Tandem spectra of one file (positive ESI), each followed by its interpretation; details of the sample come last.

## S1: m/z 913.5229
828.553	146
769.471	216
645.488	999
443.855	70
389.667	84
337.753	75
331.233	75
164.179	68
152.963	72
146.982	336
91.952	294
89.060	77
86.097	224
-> Small ions: 89.060 C4H9O2+, 86.097 C5H12N+. Possible markers: 86.097 (leucine or isoleucine immonium). No confident formula. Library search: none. It comes off at 7.8 min. CE 27.5.

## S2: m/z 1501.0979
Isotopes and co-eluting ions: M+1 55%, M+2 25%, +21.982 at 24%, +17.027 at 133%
185.078	75
184.074	999	C5H15NO4P+
125.000	27
-> Lipid PE 36:3 (C41H76NO8P, [2M+NH4]+); chains and positions are not fixed. This ion alone may not settle the call. Confidence 0.90. It comes off at 9.5 min. CE 27.5.

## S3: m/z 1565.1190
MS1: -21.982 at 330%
1245.286	45
1028.744	44
837.522	41
747.494	42
624.502	71
623.511	80
598.493	84
597.486	84
513.422	40
394.385	36
206.597	27
203.767	25
185.077	103
184.074	999	C5H15NO4P+
183.403	23
172.832	25
146.982	142
124.999	28
-> Probably PE O-40:8, C45H76NO7P, as [2M+NH4]+. This ion alone may not settle the call. Confidence 0.72. It comes off at 9.8 min. CE 27.5.

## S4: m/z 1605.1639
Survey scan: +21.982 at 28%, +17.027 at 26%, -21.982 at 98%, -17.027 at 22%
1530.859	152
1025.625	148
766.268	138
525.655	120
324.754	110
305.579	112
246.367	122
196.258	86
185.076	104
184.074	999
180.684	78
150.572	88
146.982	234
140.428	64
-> Ion formula probably C90H164N3O16P2+. It comes off at 10.0 min. CE 27.5.

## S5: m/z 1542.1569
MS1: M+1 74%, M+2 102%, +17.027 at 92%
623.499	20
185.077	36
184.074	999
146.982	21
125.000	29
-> Probably PC 34:1, C42H82NO8P, as [2M+Na]+. This ion alone may not settle the call. Confidence 0.78. It comes off at 10.2 min. CE 27.5.

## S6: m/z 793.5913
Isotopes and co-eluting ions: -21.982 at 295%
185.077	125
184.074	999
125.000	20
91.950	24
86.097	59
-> Probably PC O-38:6, C46H82NO7P, as [M+H]+. What was isolated is the M+1 isotope of that ion. Confidence 0.78. It comes off at 10.4 min. CE 27.5.

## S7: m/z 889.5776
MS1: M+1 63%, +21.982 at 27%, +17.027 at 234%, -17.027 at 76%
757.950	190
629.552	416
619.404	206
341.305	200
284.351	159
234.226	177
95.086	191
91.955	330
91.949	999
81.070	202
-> Ion formula probably C47H86O13P+. This ion alone may not settle the call. Much of the strong signal is not assigned to this ion. It comes off at 10.4 min. CE 27.5.

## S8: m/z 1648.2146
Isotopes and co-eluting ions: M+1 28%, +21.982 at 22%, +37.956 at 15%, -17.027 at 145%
864.528	24
649.521	38
627.537	21
527.338	34
526.330	125
506.361	62
198.089	70	C6H17NO4P+
185.077	84
184.074	999	C5H15NO4P+
125.000	41	C2H6O4P+
-> Ion formula probably C94H173N2O16P2+. It comes off at 11.0 min. CE 27.5.

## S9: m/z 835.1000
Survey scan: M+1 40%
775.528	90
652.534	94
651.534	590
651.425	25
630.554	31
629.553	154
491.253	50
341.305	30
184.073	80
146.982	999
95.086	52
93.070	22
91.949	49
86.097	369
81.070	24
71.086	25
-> Small ions: 95.086 C7H11+, 86.097 C5H12N+. No confident formula. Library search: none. It comes off at 12.0 min. CE 27.5.

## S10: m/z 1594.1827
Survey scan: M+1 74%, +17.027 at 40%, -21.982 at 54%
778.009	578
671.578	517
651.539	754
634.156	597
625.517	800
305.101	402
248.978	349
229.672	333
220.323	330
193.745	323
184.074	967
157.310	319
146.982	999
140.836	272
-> Ion formula probably C88H168N2NaO16P2+. This ion alone may not settle the call. Much of the strong signal is not assigned to this ion. It comes off at 12.1 min. CE 27.5.

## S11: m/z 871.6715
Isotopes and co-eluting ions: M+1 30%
812.560	326
688.569	457
526.652	173
418.280	182
226.981	169
184.074	999	C5H15NO4P+
180.201	160
166.864	180
146.982	538
91.950	287
86.097	350	C5H12N+
-> A weak lead: SM 47:8;O2, C52H91N2O6P, [M+H]+. Confidence 0.54. It comes off at 12.6 min. CE 27.5.

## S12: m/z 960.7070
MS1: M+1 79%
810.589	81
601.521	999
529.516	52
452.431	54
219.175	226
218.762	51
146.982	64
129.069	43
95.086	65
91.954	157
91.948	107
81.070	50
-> Small ions: 95.086 C7H11+, 81.070 C6H9+. No confident formula. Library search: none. It comes off at 12.8 min. CE 27.5.

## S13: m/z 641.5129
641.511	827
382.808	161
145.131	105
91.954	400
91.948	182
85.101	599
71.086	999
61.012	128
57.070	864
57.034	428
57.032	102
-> Small ions: 85.101 C6H13+, 71.086 C5H11+, 57.070 C4H9+, 57.034 C3H5O+. No confident formula. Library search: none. The spectrum may be mixed. It comes off at 13.5 min. CE 27.5.

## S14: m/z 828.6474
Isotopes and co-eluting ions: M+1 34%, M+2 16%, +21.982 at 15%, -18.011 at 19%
645.594	53
405.972	29
259.743	31
215.751	27
193.237	24
184.074	999	C5H15NO4P+
146.982	33
91.955	64
91.949	95
86.097	40
67.001	21
-> Ion formula probably C47H91NO8P+. It comes off at 14.1 min. CE 27.5.

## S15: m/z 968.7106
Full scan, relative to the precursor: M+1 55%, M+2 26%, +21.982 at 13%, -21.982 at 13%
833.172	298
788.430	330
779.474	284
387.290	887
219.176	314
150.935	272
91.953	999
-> Ion formula probably C58H99NO8P+. Much of the strong signal is not assigned to this ion. It comes off at 14.3 min. CE 27.5.

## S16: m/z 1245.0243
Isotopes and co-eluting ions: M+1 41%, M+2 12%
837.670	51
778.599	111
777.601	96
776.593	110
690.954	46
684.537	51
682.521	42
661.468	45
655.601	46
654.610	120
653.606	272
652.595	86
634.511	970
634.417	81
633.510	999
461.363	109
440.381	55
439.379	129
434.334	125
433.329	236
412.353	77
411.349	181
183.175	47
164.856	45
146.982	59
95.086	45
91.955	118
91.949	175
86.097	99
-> Composition C74H140NaO12+; not identified further. What was isolated is the M+1 isotope of that ion. It comes off at 14.8 min. CE 27.5.

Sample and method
Acquired on: Thermo Q Exactive Orbitrap
Sample: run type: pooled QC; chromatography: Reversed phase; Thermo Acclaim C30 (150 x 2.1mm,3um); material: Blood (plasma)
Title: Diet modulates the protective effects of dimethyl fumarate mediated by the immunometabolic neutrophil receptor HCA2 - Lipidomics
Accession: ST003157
